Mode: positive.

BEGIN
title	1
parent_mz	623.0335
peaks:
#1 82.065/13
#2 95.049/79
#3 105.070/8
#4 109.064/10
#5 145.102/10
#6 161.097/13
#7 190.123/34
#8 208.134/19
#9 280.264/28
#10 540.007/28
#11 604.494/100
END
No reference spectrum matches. No formula scored well. Small ions: 145.102 C11H13+, 105.070 C8H9+, 82.065 C5H8N+. Retention 20.1 min.

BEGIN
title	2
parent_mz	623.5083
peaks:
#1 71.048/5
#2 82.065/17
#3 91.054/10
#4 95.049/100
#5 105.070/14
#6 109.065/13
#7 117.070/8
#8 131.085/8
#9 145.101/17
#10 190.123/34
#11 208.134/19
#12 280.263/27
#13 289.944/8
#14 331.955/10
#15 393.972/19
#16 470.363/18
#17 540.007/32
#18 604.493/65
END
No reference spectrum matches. No formula scored well. Small ions: 145.101 C11H13+, 131.085 C10H11+, 117.070 C9H9+, 109.065 C7H9O+, 105.070 C8H9+, 95.049 C6H7O+, 91.054 C7H7+, 82.065 C5H8N+. Retention 20.1 min.

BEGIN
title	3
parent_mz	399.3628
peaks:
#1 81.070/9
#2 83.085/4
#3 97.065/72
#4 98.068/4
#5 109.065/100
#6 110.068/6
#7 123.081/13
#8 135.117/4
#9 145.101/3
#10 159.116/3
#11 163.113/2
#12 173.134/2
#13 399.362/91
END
[M+H]+ of C28H46O; a weak lead is CCC(C)CCCC(C)C1CCC2C3CCC4=CC(=O)CCC4(C)C3CCC12C or something close to it. Estimated probability 0.50. Retention 21.4 min.
Peak assignments: m/z 81.070 C6H9+; m/z 97.065 C6H9O+; m/z 109.065 C7H9O+; m/z 123.081 C8H11O+; m/z 399.362 precursor
Candidates for C28H46O [M+H]+, with the chance of each: campest-4-en-3-one, CC(C)C(C)CCC(C)C1CCC2C3CCC4=CC(=O)CCC4(C)C3CCC12C (30%); CCC(C)CCCC(C)C1CCC2C3CCC4=CC(=O)CCC4(C)C3CCC12C (7%); CCC(CCCC1CCC2C3CCC4=CC(=O)CCC4(C)C3CCC12C)C(C)C (4%); CC(C)CCCC(C)C1CCC2C3C(C)CC4=CC(=O)CCC4(C)C3CCC12C (3%); not listed (56%)

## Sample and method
Source: Montastraea cavernosa
MS platform: impact II
Preparation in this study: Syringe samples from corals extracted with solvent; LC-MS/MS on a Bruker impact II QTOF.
Material: coral syringe sample
Title: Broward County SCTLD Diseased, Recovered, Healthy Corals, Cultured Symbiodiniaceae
